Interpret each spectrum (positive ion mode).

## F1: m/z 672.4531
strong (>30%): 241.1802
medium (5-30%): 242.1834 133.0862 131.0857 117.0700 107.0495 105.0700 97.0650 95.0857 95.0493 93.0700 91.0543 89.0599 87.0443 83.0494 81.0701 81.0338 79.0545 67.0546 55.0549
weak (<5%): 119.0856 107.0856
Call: Ion C32H66NO13+, likely [M+NH4]+ of C32H62O13; structure open. Retention time: 307 s.
Peak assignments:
241.1802 C14H25O3+
131.0857 C10H11+
119.0856 C9H11+
117.0700 C9H9+
107.0856 C8H11+
107.0495 C7H7O+
105.0700 C8H9+
97.0650 C6H9O+
95.0857 C7H11+
95.0493 C6H7O+
93.0700 C7H9+
91.0543 C7H7+
89.0599 C4H9O2+
87.0443 C4H7O2+
83.0494 C5H7O+
81.0701 C6H9+
81.0338 C5H5O+
79.0545 C6H7+
67.0546 C5H7+
55.0549 C4H7+

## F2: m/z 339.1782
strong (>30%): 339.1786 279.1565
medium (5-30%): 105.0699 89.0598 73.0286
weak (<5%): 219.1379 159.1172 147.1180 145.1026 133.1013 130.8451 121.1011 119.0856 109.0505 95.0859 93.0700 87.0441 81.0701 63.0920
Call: Ion C16H28NaO6+, likely [M+Na]+ of C16H28O6; structure open. Retention time: 304 s.
Peak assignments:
339.1786 precursor
279.1565 C14H24NaO4+
219.1379 C14H19O2+
159.1172 C12H15+
121.1011 C9H13+
119.0856 C9H11+
109.0505 C3H9O4+
105.0699 C8H9+
95.0859 C7H11+
93.0700 C7H9+
89.0598 C4H9O2+
87.0441 C4H7O2+
81.0701 C6H9+
73.0286 C3H5O2+

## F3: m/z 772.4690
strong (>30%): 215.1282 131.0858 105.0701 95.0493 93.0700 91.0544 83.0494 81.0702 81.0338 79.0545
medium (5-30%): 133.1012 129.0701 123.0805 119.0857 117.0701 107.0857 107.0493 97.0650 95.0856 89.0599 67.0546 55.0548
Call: Low-mass fragments fit 131.0858 C10H11+, 129.0701 C10H9+, 123.0805 C8H11O+, 119.0857 C9H11+, 117.0701 C9H9+, 107.0857 C8H11+, 107.0493 C7H7O+, 105.0701 C8H9+, 97.0650 C6H9O+, 95.0856 C7H11+, 95.0493 C6H7O+, 93.0700 C7H9+, 91.0544 C7H7+, 89.0599 C4H9O2+, 83.0494 C5H7O+, 81.0702 C6H9+, 81.0338 C5H5O+, 79.0545 C6H7+, 67.0546 C5H7+, 55.0548 C4H7+. Often a marker: 91.0544 (benzyl or tropylium), 89.0599 (polyethylene glycol unit); isomers are possible. Formula: undetermined. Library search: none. Retention time: 305 s.

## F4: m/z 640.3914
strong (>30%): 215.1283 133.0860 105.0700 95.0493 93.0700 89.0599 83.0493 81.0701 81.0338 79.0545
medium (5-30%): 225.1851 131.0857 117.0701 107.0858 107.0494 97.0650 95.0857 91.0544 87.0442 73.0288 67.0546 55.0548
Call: Candidate ion formulas, none certain: C30H58NO13+ (score 0.51, explains 100%). Top candidate: [M+NH4]+ of C30H54O13. Assuming C30H58NO13+: assigned ions: 225.1851 C14H25O2+, 215.1283 C11H19O4+, 131.0857 C10H11+, 117.0701 C9H9+, 107.0858 C8H11+, 107.0494 C7H7O+, 105.0700 C8H9+, 97.0650 C6H9O+, 95.0857 C7H11+, 95.0493 C6H7O+, 93.0700 C7H9+, 91.0544 C7H7+, 89.0599 C4H9O2+, 87.0442 C4H7O2+, 83.0493 C5H7O+, 81.0701 C6H9+, 81.0338 C5H5O+, 79.0545 C6H7+, 73.0288 C3H5O2+, 67.0546 C5H7+, 55.0548 C4H7+. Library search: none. Retention time: 305 s.

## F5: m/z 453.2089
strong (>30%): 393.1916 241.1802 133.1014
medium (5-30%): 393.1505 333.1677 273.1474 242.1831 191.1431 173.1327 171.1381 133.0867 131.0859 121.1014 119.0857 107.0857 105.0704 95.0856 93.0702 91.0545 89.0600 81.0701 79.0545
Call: Low-mass fragments fit 173.1327 C13H17+, 171.1381 C10H19O2+, 131.0859 C10H11+, 121.1014 C9H13+, 119.0857 C9H11+, 107.0857 C8H11+, 105.0704 C8H9+, 95.0856 C7H11+, 93.0702 C7H9+, 91.0545 C7H7+, 89.0600 C4H9O2+, 81.0701 C6H9+, 79.0545 C6H7+. Often a marker: 91.0545 (benzyl or tropylium); isomers are possible. Candidate ion formulas, none certain: C21H34NaO9+ (score 0.29, explains 90%). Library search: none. Retention time: 301 s.

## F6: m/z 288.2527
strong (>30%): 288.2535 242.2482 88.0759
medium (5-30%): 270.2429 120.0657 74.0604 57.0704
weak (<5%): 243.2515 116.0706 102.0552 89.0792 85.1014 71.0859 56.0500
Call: Ion C16H34NO3+, likely [M+H]+ of C16H33NO3; structure open. Retention time: 301 s.
Chance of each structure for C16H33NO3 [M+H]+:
2-[dodecyl(2-hydroxyethyl)amino]acetic acid, CCCCCCCCCCCCN(CCO)CC(=O)O 0.25
something else 0.75
Peak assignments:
288.2535 precursor
270.2429 C16H32NO2+
242.2482 C15H32NO+
120.0657 C4H10NO3+
102.0552 C4H8NO2+
88.0759 C4H10NO+
74.0604 C3H8NO+
71.0859 C5H11+
57.0704 C4H9+
56.0500 C3H6N+

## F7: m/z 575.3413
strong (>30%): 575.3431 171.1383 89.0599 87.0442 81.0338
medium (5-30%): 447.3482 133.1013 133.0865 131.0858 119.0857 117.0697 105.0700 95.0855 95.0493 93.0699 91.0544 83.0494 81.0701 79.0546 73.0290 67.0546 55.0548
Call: Low-mass fragments fit 171.1383 C10H19O2+, 131.0858 C10H11+, 119.0857 C9H11+, 117.0697 C9H9+, 105.0700 C8H9+, 95.0855 C7H11+, 95.0493 C6H7O+, 93.0699 C7H9+, 91.0544 C7H7+, 89.0599 C4H9O2+, 87.0442 C4H7O2+, 83.0494 C5H7O+, 81.0701 C6H9+, 81.0338 C5H5O+, 79.0546 C6H7+, 73.0290 C3H5O2+, 67.0546 C5H7+, 55.0548 C4H7+. Often a marker: 91.0544 (benzyl or tropylium), 89.0599 (polyethylene glycol unit); isomers are possible. Candidate ion formulas, none certain: C29H51O11+ (score 0.44, explains 100%). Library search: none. Retention time: 307 s.

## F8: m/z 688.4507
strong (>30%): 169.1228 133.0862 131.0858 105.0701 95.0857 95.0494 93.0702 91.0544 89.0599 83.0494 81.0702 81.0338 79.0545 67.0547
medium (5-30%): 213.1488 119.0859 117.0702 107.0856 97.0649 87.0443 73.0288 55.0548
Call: Ion formula probably C32H66NO14+. This ion alone may not settle the call. Retention time: 300 s.
Peak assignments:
213.1488 C12H21O3+
169.1228 C10H17O2+
131.0858 C10H11+
119.0859 C9H11+
117.0702 C9H9+
107.0856 C8H11+
105.0701 C8H9+
97.0649 C6H9O+
95.0857 C7H11+
95.0494 C6H7O+
93.0702 C7H9+
91.0544 C7H7+
89.0599 C4H9O2+
87.0443 C4H7O2+
83.0494 C5H7O+
81.0702 C6H9+
81.0338 C5H5O+
79.0545 C6H7+
73.0288 C3H5O2+
67.0547 C5H7+
55.0548 C4H7+

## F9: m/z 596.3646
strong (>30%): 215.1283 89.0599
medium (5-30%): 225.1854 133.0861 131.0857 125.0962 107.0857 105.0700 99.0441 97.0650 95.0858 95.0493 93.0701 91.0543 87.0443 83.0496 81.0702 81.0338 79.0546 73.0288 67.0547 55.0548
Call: Ion C28H54NO12+, likely [M+NH4]+ of C28H50O12; structure open. Retention time: 304 s.
Chance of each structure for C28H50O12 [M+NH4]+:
O=C(O)CCCCCCCC(=O)OCCOCCOCCOCCOCCOC(=O)CCCCCCCC(=O)O (in silico) 0.10
something else 0.90
Peak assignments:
225.1854 C14H25O2+
215.1283 C11H19O4+
131.0857 C10H11+
125.0962 C8H13O+
107.0857 C8H11+
105.0700 C8H9+
99.0441 C5H7O2+
97.0650 C6H9O+
95.0858 C7H11+
95.0493 C6H7O+
93.0701 C7H9+
91.0543 C7H7+
89.0599 C4H9O2+
87.0443 C4H7O2+
83.0496 C5H7O+
81.0702 C6H9+
81.0338 C5H5O+
79.0546 C6H7+
73.0288 C3H5O2+
67.0547 C5H7+
55.0548 C4H7+

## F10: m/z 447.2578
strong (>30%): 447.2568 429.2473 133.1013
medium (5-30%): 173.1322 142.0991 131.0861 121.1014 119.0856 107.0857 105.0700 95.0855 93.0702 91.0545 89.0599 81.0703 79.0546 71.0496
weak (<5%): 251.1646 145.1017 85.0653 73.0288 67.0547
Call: Ion formula probably C22H39O9+. Retention time: 301 s.
Peak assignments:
447.2568 precursor
429.2473 C22H37O8+
251.1646 C15H23O3+
173.1322 C13H17+
145.1017 C11H13+
131.0861 C10H11+
121.1014 C9H13+
119.0856 C9H11+
107.0857 C8H11+
105.0700 C8H9+
95.0855 C7H11+
93.0702 C7H9+
91.0545 C7H7+
89.0599 C4H9O2+
85.0653 C5H9O+
81.0703 C6H9+
79.0546 C6H7+
73.0288 C3H5O2+
71.0496 C4H7O+
67.0547 C5H7+

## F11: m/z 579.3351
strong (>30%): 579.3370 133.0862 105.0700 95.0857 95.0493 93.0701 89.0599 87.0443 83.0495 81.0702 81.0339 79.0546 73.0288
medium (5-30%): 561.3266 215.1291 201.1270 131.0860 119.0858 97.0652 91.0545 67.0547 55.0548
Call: Ion formula probably C28H51O12+. This ion alone may not settle the call. Retention time: 304 s.
Peak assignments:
579.3370 precursor
561.3266 C28H49O11+
201.1270 C14H17O+
131.0860 C10H11+
119.0858 C9H11+
105.0700 C8H9+
97.0652 C6H9O+
95.0857 C7H11+
95.0493 C6H7O+
93.0701 C7H9+
91.0545 C7H7+
89.0599 C4H9O2+
87.0443 C4H7O2+
83.0495 C5H7O+
81.0702 C6H9+
81.0339 C5H5O+
79.0546 C6H7+
73.0288 C3H5O2+
67.0547 C5H7+
55.0548 C4H7+

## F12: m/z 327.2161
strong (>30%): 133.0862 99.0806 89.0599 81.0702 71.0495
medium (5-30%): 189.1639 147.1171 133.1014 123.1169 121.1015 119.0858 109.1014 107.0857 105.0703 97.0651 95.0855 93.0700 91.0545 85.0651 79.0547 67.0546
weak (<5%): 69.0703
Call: Ion C18H31O5+, likely [M+H]+ of C18H30O5; structure open. Retention time: 303 s.
Peak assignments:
189.1639 C14H21+
147.1171 C11H15+
123.1169 C9H15+
121.1015 C9H13+
119.0858 C9H11+
109.1014 C8H13+
107.0857 C8H11+
105.0703 C8H9+
99.0806 C6H11O+
97.0651 C6H9O+
95.0855 C7H11+
93.0700 C7H9+
91.0545 C7H7+
85.0651 C5H9O+
81.0702 C6H9+
79.0547 C6H7+
71.0495 C4H7O+
69.0703 C5H9+
67.0546 C5H7+

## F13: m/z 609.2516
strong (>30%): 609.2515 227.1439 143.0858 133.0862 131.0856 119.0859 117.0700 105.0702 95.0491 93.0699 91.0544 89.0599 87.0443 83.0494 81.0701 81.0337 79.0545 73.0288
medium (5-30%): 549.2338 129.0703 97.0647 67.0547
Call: Ion formula probably C28H42NaO13+. Retention time: 300 s.
Peak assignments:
609.2515 precursor
549.2338 C28H37O11+
227.1439 C16H19O+
143.0858 C11H11+
131.0856 C10H11+
129.0703 C10H9+
119.0859 C9H11+
117.0700 C9H9+
105.0702 C8H9+
97.0647 C6H9O+
95.0491 C6H7O+
93.0699 C7H9+
91.0544 C7H7+
89.0599 C4H9O2+
87.0443 C4H7O2+
83.0494 C5H7O+
81.0701 C6H9+
81.0337 C5H5O+
79.0545 C6H7+
73.0288 C3H5O2+
67.0547 C5H7+

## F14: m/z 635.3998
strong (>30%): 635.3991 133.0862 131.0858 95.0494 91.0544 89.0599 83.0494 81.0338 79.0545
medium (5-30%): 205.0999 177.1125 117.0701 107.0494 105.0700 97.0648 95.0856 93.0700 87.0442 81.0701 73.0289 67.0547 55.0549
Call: Candidate ion formulas, none certain: C32H59O12+ (score 0.75, explains 96%). Top candidate: [M+H]+ of C32H58O12. Assuming C32H59O12+: main product ions: 131.0858 C10H11+, 117.0701 C9H9+, 107.0494 C7H7O+, 105.0700 C8H9+, 97.0648 C6H9O+, 95.0856 C7H11+, 95.0494 C6H7O+, 93.0700 C7H9+, 91.0544 C7H7+, 89.0599 C4H9O2+, 87.0442 C4H7O2+, 83.0494 C5H7O+, 81.0701 C6H9+, 81.0338 C5H5O+, 79.0545 C6H7+, 73.0289 C3H5O2+, 67.0547 C5H7+, 55.0549 C4H7+. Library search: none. Retention time: 304 s.

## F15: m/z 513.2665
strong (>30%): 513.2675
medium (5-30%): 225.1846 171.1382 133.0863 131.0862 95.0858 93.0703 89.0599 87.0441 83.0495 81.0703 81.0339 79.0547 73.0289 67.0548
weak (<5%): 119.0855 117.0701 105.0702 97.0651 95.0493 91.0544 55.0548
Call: Low-mass fragments fit 171.1382 C10H19O2+, 131.0862 C10H11+, 119.0855 C9H11+, 117.0701 C9H9+, 105.0702 C8H9+, 97.0651 C6H9O+, 95.0858 C7H11+, 95.0493 C6H7O+, 93.0703 C7H9+, 91.0544 C7H7+, 89.0599 C4H9O2+, 87.0441 C4H7O2+, 83.0495 C5H7O+, 81.0703 C6H9+, 81.0339 C5H5O+, 79.0547 C6H7+, 73.0289 C3H5O2+, 67.0548 C5H7+, 55.0548 C4H7+. Often a marker: 91.0544 (benzyl or tropylium), 89.0599 (polyethylene glycol unit); isomers are possible. Candidate ion formulas, none certain: C24H42NaO10+ (score 0.31, explains 100%). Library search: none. Retention time: 304 s.

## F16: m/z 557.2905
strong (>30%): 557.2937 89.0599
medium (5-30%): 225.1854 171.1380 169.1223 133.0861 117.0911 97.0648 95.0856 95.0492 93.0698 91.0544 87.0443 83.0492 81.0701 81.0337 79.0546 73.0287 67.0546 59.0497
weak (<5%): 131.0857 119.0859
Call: Low-mass fragments fit 171.1380 C10H19O2+, 169.1223 C10H17O2+, 131.0857 C10H11+, 119.0859 C9H11+, 117.0911 C6H13O2+, 97.0648 C6H9O+, 95.0856 C7H11+, 95.0492 C6H7O+, 93.0698 C7H9+, 91.0544 C7H7+, 89.0599 C4H9O2+, 87.0443 C4H7O2+, 83.0492 C5H7O+, 81.0701 C6H9+, 81.0337 C5H5O+, 79.0546 C6H7+, 73.0287 C3H5O2+, 67.0546 C5H7+, 59.0497 C3H7O+. Often a marker: 91.0544 (benzyl or tropylium), 89.0599 (polyethylene glycol unit); isomers are possible. Formula: undetermined. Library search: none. Retention time: 303 s.

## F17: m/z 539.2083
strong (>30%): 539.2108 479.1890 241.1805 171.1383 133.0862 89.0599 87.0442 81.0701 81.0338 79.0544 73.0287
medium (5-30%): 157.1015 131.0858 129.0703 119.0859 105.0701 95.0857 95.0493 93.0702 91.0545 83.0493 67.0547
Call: Precursor loses C2H4O2 to 479.1890. Candidate ion formulas, none certain: C21H35N2O14+ (score 0.88, explains 100%). Top candidate: [M+H]+ of C21H34N2O14. Assuming C21H35N2O14+: fragments: 479.1890 C19H31N2O12+, 241.1805 C14H25O3+, 171.1383 C10H19O2+, 157.1015 C12H13+, 131.0858 C10H11+, 129.0703 C10H9+, 119.0859 C9H11+, 105.0701 C8H9+, 95.0857 C7H11+, 95.0493 C6H7O+, 93.0702 C7H9+, 91.0545 C7H7+, 89.0599 C4H9O2+, 87.0442 C4H7O2+, 83.0493 C5H7O+, 81.0701 C6H9+, 81.0338 C5H5O+, 79.0544 C6H7+, 73.0287 C3H5O2+, 67.0547 C5H7+. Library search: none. Retention time: 302 s.

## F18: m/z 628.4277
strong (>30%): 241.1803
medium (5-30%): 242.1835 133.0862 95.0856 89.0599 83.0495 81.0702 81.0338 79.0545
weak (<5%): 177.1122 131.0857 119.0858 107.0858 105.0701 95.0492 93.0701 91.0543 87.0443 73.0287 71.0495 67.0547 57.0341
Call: Ion C30H62NO12+, likely [M+NH4]+ of C30H58O12; structure open. Retention time: 306 s.
Peak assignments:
241.1803 C14H25O3+
105.0701 C8H9+
95.0856 C7H11+
95.0492 C6H7O+
93.0701 C7H9+
91.0543 C7H7+
89.0599 C4H9O2+
87.0443 C4H7O2+
83.0495 C5H7O+
81.0702 C6H9+
81.0338 C5H5O+
79.0545 C6H7+

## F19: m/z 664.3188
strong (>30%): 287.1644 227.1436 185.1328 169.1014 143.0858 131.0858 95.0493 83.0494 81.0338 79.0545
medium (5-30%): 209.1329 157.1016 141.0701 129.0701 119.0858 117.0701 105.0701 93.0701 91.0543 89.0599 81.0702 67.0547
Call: Ion C30H50NO15+, likely [M+NH4]+ of C30H46O15; structure open. Retention time: 300 s.
Peak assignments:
287.1644 C18H23O3+
227.1436 C16H19O+
209.1329 C16H17+
185.1328 C14H17+
169.1014 C13H13+
157.1016 C12H13+
143.0858 C11H11+
141.0701 C11H9+
131.0858 C10H11+
129.0701 C10H9+
119.0858 C9H11+
117.0701 C9H9+
105.0701 C8H9+
95.0493 C6H7O+
93.0701 C7H9+
91.0543 C7H7+
89.0599 C4H9O2+
83.0494 C5H7O+
81.0702 C6H9+
81.0338 C5H5O+
79.0545 C6H7+
67.0547 C5H7+

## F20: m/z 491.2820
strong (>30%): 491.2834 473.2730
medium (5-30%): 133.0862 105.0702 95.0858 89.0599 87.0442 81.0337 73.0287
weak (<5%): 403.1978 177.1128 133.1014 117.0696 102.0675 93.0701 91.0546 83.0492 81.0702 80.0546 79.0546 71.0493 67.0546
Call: Precursor loses H2O to 473.2730. Low-mass fragments fit 117.0696 C9H9+, 105.0702 C8H9+, 95.0858 C7H11+, 93.0701 C7H9+, 91.0546 C7H7+, 89.0599 C4H9O2+, 87.0442 C4H7O2+, 83.0492 C5H7O+, 81.0702 C6H9+, 81.0337 C5H5O+, 79.0546 C6H7+, 73.0287 C3H5O2+, 71.0493 C4H7O+, 67.0546 C5H7+. Often a marker: 89.0599 (polyethylene glycol unit); isomers are possible. Formula: undetermined. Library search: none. Retention time: 300 s.

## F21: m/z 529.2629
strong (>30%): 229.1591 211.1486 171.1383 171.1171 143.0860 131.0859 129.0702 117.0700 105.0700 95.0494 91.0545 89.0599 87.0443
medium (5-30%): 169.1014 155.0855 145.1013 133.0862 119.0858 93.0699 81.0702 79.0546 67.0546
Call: Ion C26H41O11+, likely [M+H]+ of C26H40O11; structure open. Retention time: 306 s.
Peak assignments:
229.1591 C16H21O+
211.1486 C16H19+
171.1383 C10H19O2+
171.1171 C13H15+
169.1014 C13H13+
155.0855 C12H11+
145.1013 C11H13+
143.0860 C11H11+
131.0859 C10H11+
129.0702 C10H9+
119.0858 C9H11+
117.0700 C9H9+
105.0700 C8H9+
95.0494 C6H7O+
93.0699 C7H9+
91.0545 C7H7+
89.0599 C4H9O2+
87.0443 C4H7O2+
81.0702 C6H9+
79.0546 C6H7+
67.0546 C5H7+

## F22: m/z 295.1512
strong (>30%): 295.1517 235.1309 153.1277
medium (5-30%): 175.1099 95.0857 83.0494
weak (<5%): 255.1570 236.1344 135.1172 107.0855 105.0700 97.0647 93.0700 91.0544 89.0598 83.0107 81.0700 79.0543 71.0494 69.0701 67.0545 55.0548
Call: Ion formula probably C14H24NaO5+. This spectrum alone may not be enough to confirm it. Retention time: 303 s.
Chance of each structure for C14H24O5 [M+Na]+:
CC(=O)OC1CC(C(C)(C)O)C(OC(C)=O)CC1C 0.17
CC(=O)OCC(C)C1OCC(OC(C)=O)C(C)C1C 0.03
CCC1(C(C)C)OC(OC(C)=O)C(OC(C)=O)C1C 0.03
something else 0.77
Peak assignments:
295.1517 precursor
235.1309 C12H20NaO3+
175.1099 C10H16NaO+
153.1277 C10H17O+
95.0857 C7H11+
83.0494 C5H7O+
71.0494 C4H7O+

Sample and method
MS platform: Q Exactive
Method: C18 RP-UHPLC Q Exactive positive
Run type: blank
Dataset: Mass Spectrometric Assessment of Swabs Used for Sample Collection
